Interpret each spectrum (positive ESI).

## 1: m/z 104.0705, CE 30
87.044 100 C4H7O2+ (loss of NH3)
104.071 44 precursor
86.060 39 C4H8NO+ (loss of H2O)
58.065 15 C3H8N+ (loss of CH2O2)
60.081 15 C3H10N+ (loss of CO2)
86.096 11
69.034 9 C4H5O+ (loss of H2O + NH3)
45.034 6 C2H5O+ (loss of C2H5NO)
43.018 4 C2H3O+ (loss of C2H7NO)
Call: Likely gamma-Aminobutyric acid, NCCCC(=O)O (C4H9NO2, [M+H]+). (p = 0.73) The spectrum may be mixed. Observed at 31 s.
Candidates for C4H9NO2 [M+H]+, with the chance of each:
- gamma-Aminobutyric acid, NCCCC(=O)O, p=73%
- none of these, p=27%

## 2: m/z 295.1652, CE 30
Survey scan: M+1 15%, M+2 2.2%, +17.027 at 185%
86.096 100 C5H12N+
222.044 23
223.047 11
178.054 10
204.033 8
182.081 8 C9H12NO3+ (loss of C6H11NO)
120.081 6 C8H10N+ (loss of C7H13NO4)
295.165 5 precursor
Call: [M+H]+ of C15H22N2O4; a weak lead is H-Leu-Tyr-OH, CC(C)CC(N)C(=O)NC(Cc1ccc(O)cc1)C(=O)O or something close to it. (p = 0.65). Observed at 32 s.
Candidates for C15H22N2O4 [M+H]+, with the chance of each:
- Ile-Tyr, CCC(C)C(N)C(=O)NC(Cc1ccc(O)cc1)C(=O)O, p=15%
- H-Leu-Tyr-OH, CC(C)CC(N)C(=O)NC(Cc1ccc(O)cc1)C(=O)O, p=11%
- none of these, p=74%

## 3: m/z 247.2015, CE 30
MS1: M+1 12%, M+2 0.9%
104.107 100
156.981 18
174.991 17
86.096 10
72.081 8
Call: Ranked ion formulas (unconfirmed): C12H27N2O3+ (score 0.54, explains 48%). Top candidate: [M+H]+ of C12H26N2O3. Assuming C12H27N2O3+: main product ions: 104.107 C5H14NO+, 86.096 C5H12N+, 72.081 C4H10N+. Observed at 32 s.

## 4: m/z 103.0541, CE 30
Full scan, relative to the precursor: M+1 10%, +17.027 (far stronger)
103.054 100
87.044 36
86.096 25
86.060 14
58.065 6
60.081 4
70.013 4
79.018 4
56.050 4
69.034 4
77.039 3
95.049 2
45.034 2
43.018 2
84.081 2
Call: By mass alone: 77.039 C6H5+. Observed at 31 s.

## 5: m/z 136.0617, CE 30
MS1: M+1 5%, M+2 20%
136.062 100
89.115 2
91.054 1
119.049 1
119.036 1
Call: Tentative composition C5H6N5+. Observed at 26 s.

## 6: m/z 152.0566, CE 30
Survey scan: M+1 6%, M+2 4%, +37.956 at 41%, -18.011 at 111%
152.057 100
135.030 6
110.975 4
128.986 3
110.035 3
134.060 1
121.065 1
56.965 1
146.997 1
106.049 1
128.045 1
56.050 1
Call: Composition C5H6N5O+; not identified further. Observed at 35 s.

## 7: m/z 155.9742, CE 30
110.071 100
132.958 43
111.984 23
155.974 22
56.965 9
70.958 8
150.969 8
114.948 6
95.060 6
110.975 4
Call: Reads as inorganic or metal-containing ion. (p = 0.80) The spectrum may be mixed. Observed at 34 s.

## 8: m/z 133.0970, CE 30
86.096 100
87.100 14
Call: Composition C5H13N2O2+; not identified further. The spectrum may be mixed. Observed at 35 s.

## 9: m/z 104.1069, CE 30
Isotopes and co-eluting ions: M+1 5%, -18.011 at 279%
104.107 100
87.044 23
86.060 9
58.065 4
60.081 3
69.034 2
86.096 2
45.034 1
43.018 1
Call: Composition C5H14NO+; not identified further. Observed at 30 s.

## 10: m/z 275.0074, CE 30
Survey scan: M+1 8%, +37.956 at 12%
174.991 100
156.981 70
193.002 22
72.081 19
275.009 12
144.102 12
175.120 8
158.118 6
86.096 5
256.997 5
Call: Reads as metal adduct ion. (p = 0.73). Observed at 29 s.

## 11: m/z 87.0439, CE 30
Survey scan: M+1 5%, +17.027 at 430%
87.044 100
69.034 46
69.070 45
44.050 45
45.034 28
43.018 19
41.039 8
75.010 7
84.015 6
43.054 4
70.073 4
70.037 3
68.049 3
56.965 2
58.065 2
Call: Ion C4H7O2+, likely [M+H]+ of C4H6O2; structure open. Observed at 25 s.

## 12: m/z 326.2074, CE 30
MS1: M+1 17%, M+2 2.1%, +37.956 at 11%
213.123 100 C10H17N2O3+ (loss of C6H11NO)
70.065 65 C4H8N+
211.144 38 C11H19N2O2+ (loss of C5H9NO2)
182.058 36 C9H10O4+•
183.149 30 C10H19N2O+ (loss of C6H9NO3)
86.096 15 C5H12N+
326.208 15 precursor
116.071 13 C5H10NO2+
183.061 9
214.127 6
98.060 5 C5H8NO+
184.056 4
Call: [M+H]+ of C16H27N3O4; a weak lead is Ile-Pro-Pro, CCC(C)C(N)C(=O)N1CCCC1C(=O)N1CCCC1C(=O)O or something close to it. (p = 0.51). Observed at 28 s.
Candidates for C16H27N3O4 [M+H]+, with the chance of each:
- Leu-Pro-Pro, CC(C)CC(N)C(=O)N1CCCC1C(=O)N1CCCC1C(=O)O, p=24%
- Ile-Pro-Pro, CCC(C)C(N)C(=O)N1CCCC1C(=O)N1CCCC1C(=O)O, p=23%
- none of these, p=53%

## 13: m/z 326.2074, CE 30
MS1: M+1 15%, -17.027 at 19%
213.123 100 C10H17N2O3+ (loss of C6H11NO)
70.065 63 C4H8N+
211.144 36 C11H19N2O2+ (loss of C5H9NO2)
183.149 28 C10H19N2O+ (loss of C6H9NO3)
326.208 15 precursor
86.096 15 C5H12N+
116.071 12 C5H10NO2+
182.058 10
214.127 6
98.060 4 C5H8NO+
Call: [M+H]+ of C16H27N3O4; a weak lead is Ile-Pro-Pro, CCC(C)C(N)C(=O)N1CCCC1C(=O)N1CCCC1C(=O)O or something close to it. (p = 0.51). Observed at 34 s.
Candidates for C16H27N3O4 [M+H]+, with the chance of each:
- Leu-Pro-Pro, CC(C)CC(N)C(=O)N1CCCC1C(=O)N1CCCC1C(=O)O, p=24%
- Ile-Pro-Pro, CCC(C)C(N)C(=O)N1CCCC1C(=O)N1CCCC1C(=O)O, p=23%
- none of these, p=53%

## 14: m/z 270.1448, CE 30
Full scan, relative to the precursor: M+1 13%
127.087 100 C6H11N2O+ (loss of C6H9NO3)
155.082 63 C7H11N2O2+ (loss of C5H9NO2)
70.065 49 C4H8N+
156.077 47 C6H10N3O2+ (loss of C6H10O2)
121.065 21 C8H9O+ (loss of C4H11N3O3)
110.071 19 C5H8N3+ (loss of C7H12O4)
252.124 9
86.096 8 C5H12N+ (loss of C7H8N2O4)
157.081 7
213.124 5 C10H17N2O3+ (loss of C2H3NO)
116.071 4 C5H10NO2+ (loss of C7H10N2O2)
251.151 4
Call: Likely Gly-Pro-Pro, NCC(=O)N1CCCC1C(=O)N1CCCC1C(=O)O or a close isomer (C12H19N3O4, [M+H]+). (p = 0.77). Observed at 34 s.
Candidates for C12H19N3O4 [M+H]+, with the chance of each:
- Gly-Pro-Pro, NCC(=O)N1CCCC1C(=O)N1CCCC1C(=O)O, p=77%
- none of these, p=23%

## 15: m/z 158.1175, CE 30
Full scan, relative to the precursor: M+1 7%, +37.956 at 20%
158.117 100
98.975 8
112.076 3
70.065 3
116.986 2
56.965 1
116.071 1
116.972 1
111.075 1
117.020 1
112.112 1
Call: Ion C8H16NO2+, likely [M+H]+ of C8H15NO2; structure open. Observed at 32 s.

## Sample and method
Sample origin: Medicago sativa (alfalfa silage)
Acquired on: Thermo Orbitrap Exploris 120
Study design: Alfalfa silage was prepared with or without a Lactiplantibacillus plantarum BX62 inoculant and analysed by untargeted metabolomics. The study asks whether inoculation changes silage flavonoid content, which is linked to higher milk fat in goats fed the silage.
Treatment: no inoculation (water spray control)
Method: positive mode
Material: alfalfa silage
Sample metadata: sample source: CK Silage; chromatography: Reversed phase; Phenomenex Kinetex HILIC (50 x 2.1 mm, 2.6 μm)
Dataset: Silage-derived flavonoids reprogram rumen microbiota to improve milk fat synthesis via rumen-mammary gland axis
